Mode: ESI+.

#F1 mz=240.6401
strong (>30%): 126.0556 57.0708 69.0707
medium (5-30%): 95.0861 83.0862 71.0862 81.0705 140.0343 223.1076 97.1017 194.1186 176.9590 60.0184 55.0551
Unknown. RT = 13.4 min

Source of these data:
Source given for the study: cereal vinegar sediment (food)
Instrument: Q Exactive HF-X
Material: cereal vinegar sediment
Method: positive mode, HSS T3, Q Exactive HF-X
Extract: 80% methanol
Title: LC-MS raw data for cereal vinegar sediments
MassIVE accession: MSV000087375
